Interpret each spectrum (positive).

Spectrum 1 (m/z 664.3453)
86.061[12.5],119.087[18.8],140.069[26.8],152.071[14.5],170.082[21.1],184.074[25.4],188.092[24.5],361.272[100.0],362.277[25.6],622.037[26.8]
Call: Likely formula C31H54NO12P ([M+H]+, ion C31H55NO12P+). A better scan would help confirm this. It comes off at 6.2 min.
Candidates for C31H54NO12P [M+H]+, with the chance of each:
- CCCCCC=CCC=CCC=CCC=CCCCC(=O)OC(CO)COP(=O)(O)OCCNCC1(O)OCC(O)C(O)C1O (in silico) 0.13
- CCCCCC=CCC=CCC=CCC=CCCCC(=O)OCC(O)COP(=O)(O)OCCNCC1(O)OCC(O)C(O)C1O (in silico) 0.04
- not listed 0.83
Peak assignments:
- 361.272 = C23H37O3+
- 188.092 = C8H14NO4+
- 170.082 = C8H12NO3+
- 152.071 = C8H10NO2+
- 86.061 = C4H8NO+

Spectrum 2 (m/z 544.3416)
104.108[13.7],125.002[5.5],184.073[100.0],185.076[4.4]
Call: Likely the lipid LPC 20:4 (C28H50NO7P, [M+H]+). It comes off at 6.6 min.

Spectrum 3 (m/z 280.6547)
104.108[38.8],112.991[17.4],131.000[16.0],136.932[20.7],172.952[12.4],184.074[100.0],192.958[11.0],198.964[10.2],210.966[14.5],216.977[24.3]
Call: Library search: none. No confident formula. It comes off at 6.8 min.

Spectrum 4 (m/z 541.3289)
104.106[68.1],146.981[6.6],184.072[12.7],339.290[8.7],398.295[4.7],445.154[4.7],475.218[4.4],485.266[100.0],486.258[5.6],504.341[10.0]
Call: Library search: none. No confident formula. Losses from the precursor: C4H8 to 485.266. By mass alone: 104.106 C5H14NO+. Possible markers: 104.106 (choline). It comes off at 6.9 min.

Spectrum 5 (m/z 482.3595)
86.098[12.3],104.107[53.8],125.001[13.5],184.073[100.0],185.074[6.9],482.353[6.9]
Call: Likely the lipid LPC O-16:0 (C24H52NO6P, [M+H]+). It comes off at 6.9 min.
Peak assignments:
- 104.107 = C5H14NO+

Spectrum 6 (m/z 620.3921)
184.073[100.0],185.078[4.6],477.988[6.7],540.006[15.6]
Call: Best ion formula, uncertain: C31H59NO9P+. It comes off at 7.2 min.

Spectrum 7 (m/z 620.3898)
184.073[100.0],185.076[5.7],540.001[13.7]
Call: Best ion formula, uncertain: C31H59NO9P+. It comes off at 7.2 min.

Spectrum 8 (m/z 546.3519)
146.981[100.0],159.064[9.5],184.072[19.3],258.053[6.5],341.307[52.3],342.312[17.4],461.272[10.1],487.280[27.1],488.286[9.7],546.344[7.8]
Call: Likely the lipid LPC 18:0 (C26H54NO7P, [M+Na]+). It comes off at 7.2 min.
Peak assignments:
- 487.280 = C23H45NaO7P+ loss of C3H9N
- 159.064 = C7H11O4+
- 146.981 = C2H5NaO4P+

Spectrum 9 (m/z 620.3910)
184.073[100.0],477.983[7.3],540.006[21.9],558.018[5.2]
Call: Best ion formula, uncertain: C31H59NO9P+. It comes off at 7.2 min.

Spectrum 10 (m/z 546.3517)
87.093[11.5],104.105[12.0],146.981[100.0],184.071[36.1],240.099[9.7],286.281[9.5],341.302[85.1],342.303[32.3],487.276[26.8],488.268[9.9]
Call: Likely the lipid LPC 18:0 (C26H54NO7P, [M+Na]+). It comes off at 7.3 min.
Peak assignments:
- 487.276 = C23H45NaO7P+ loss of C3H9N
- 341.302 = C21H41O3+
- 146.981 = C2H5NaO4P+

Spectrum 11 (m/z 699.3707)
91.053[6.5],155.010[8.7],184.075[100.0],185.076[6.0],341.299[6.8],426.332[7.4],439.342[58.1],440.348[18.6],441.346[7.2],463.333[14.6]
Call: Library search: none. Candidate ion formulas, none certain: C43H50F3N2O3+ 0.83. The first would be C43H49F3N2O3 as [M+H]+. Under C43H50F3N2O3+: main product ions: 341.299 C22H39F2+, 155.010 C8H2F3+, 91.053 C7H7+. It comes off at 7.5 min.

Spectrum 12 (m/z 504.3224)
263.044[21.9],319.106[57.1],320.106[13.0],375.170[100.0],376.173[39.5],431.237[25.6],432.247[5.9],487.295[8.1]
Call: Tentatively CC(C)(C)c1cc2c(c(C(C)(C)C)c1)OP(=O)(O)Oc1c(cc(C(C)(C)C)cc1C(C)(C)C)C2 (C29H43O4P, [M+NH4]+). It comes off at 8.3 min.
Candidates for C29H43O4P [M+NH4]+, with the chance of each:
- CC(C)(C)c1cc2c(c(C(C)(C)C)c1)OP(=O)(O)Oc1c(cc(C(C)(C)C)cc1C(C)(C)C)C2 0.60
- not listed 0.40
Peak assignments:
- 487.295 = C29H44O4P+ loss of NH3
- 431.237 = C25H36O4P+ loss of C4H11N
- 375.170 = C21H28O4P+
- 320.106 = C16H19NO4P+
- 319.106 = C17H20O4P+
- 263.044 = C13H12O4P+

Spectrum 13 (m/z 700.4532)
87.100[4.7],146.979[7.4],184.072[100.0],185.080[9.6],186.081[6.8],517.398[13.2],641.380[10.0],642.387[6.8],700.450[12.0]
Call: Ion formula C35H68NNaO9P+; adduct and structure open. Class: Glycerophospholipids. A better scan would help confirm this. It comes off at 8.7 min.
Peak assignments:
- 700.450 = C35H68NNaO9P+ (precursor)
- 641.380 = C32H59NaO9P+ loss of C3H9N
- 185.080 = C9H13O4+

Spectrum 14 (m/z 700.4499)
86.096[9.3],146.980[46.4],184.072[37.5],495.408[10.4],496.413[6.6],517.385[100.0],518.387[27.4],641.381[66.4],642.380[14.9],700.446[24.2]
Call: Likely formula C35H68NO9P ([M+Na]+, ion C35H68NNaO9P+). Class: Glycerophospholipids. It comes off at 8.7 min.
Peak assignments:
- 700.446 = C35H68NNaO9P+ (precursor)
- 641.381 = C32H59NaO9P+ loss of C3H9N
- 146.980 = C3HNO6+•
- 86.096 = C5H12N+

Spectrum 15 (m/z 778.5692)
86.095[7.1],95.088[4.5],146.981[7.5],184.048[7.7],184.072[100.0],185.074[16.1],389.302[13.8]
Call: Best ion formula, uncertain: C45H81NO7P+. A better scan would help confirm this. It comes off at 9.5 min.
Peak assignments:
- 389.302 = C25H41O3+
- 86.095 = C5H12N+

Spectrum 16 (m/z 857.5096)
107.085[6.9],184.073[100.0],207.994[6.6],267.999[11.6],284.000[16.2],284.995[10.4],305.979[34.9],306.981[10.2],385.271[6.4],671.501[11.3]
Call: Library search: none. No confident formula. By mass alone: 107.085 C8H11+. It comes off at 9.7 min.

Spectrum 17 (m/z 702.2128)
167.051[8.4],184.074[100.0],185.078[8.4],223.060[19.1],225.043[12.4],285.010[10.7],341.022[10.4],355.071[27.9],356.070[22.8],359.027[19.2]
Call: Likely siloxane background ion. It comes off at 9.8 min.

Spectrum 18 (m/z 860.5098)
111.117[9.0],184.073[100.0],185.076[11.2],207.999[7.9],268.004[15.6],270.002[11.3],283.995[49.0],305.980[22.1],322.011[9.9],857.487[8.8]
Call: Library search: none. No confident formula. By mass alone: 111.117 C8H15+. It comes off at 9.8 min.

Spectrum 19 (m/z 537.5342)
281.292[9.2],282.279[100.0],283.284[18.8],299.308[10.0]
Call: [M+H]+ of C34H68N2O2; a weak lead is N-[2-(hexadecanoylamino)ethyl]hexadecanamide, CCCCCCCCCCCCCCCC(=O)NCCNC(=O)CCCCCCCCCCCCCCC or something close to it. It comes off at 10.1 min.
Candidates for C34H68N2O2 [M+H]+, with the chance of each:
- N-[2-(hexadecanoylamino)ethyl]hexadecanamide, CCCCCCCCCCCCCCCC(=O)NCCNC(=O)CCCCCCCCCCCCCCC 0.67
- not listed 0.33
Peak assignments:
- 282.279 = C18H36NO+
- 281.292 = C18H37N2+

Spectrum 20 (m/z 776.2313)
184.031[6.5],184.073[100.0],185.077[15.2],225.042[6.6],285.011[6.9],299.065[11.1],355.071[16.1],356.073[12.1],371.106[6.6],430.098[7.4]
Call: Likely siloxane background ion. A better scan would help confirm this. It comes off at 10.2 min.

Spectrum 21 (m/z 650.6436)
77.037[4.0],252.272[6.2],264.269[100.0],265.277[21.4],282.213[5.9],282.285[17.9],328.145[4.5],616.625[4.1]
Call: A weak lead: Cer 42:1;O2, C42H83NO3, [M+H]+. It comes off at 10.5 min.
Peak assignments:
- 264.269 = C18H34N+
- 77.037 = C6H5+

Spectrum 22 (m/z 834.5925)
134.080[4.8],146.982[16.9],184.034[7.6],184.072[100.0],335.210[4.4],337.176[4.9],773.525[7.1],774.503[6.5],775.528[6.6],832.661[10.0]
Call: A weak lead: PC 40:6, C48H84NO8P, [M+H]+. A better scan would help confirm this. It comes off at 11.6 min.
Peak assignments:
- 775.528 = C45H76O8P+ loss of C3H9N
- 337.176 = C15H30O6P+
- 134.080 = C5H12NO3+

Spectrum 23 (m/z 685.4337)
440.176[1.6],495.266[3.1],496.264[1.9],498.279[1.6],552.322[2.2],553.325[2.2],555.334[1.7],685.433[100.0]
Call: Best ion formula, uncertain: C42H63NaO4P+. Another ion of the same compound would help confirm this. It comes off at 11.7 min.

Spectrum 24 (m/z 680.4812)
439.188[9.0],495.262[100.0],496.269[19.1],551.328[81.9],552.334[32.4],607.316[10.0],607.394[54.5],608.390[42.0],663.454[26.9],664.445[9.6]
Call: [M+NH4]+ of C42H63O4P, probably Tris(2,4-di-tert-butylphenyl)phosphate, CC(C)(C)c1ccc(OP(=O)(Oc2ccc(C(C)(C)C)cc2C(C)(C)C)Oc2ccc(C(C)(C)C)cc2C(C)(C)C)c(C(C)(C)C)c1. It comes off at 11.7 min.
Candidates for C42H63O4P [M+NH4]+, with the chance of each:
- Tris(2,4-di-tert-butylphenyl)phosphate, CC(C)(C)c1ccc(OP(=O)(Oc2ccc(C(C)(C)C)cc2C(C)(C)C)Oc2ccc(C(C)(C)C)cc2C(C)(C)C)c(C(C)(C)C)c1 0.78
- not listed 0.22
Peak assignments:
- 664.445 = C41H63NO4P+ loss of CH4
- 663.454 = C42H64O4P+ loss of NH3
- 607.394 = C38H56O4P+ loss of C4H11N
- 552.334 = C34H49O4P+•
- 551.328 = C34H48O4P+
- 496.269 = C30H41O4P+•
- 495.262 = C30H40O4P+

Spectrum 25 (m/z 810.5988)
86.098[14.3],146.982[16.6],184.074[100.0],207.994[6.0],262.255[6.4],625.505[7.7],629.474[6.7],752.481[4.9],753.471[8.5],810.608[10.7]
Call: Likely formula C46H84NO8P ([M+H]+, ion C46H85NO8P+). It comes off at 12.9 min.

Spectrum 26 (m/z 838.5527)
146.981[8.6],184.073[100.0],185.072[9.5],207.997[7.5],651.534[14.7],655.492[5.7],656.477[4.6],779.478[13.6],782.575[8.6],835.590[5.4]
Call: Best ion formula, uncertain: C46H81NO10P+. A better scan would help confirm this. It comes off at 13.1 min.
Peak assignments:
- 779.478 = C43H72O10P+ loss of C3H9N

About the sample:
Species: Mus musculus
Acquired on: maXis
Study design: Blood samples from antibiotic-treated mice were profiled by mass spectrometry.
Material: blood
Method: maXis qTOF
Data set: Antibiotic Mice blood 2.11.19
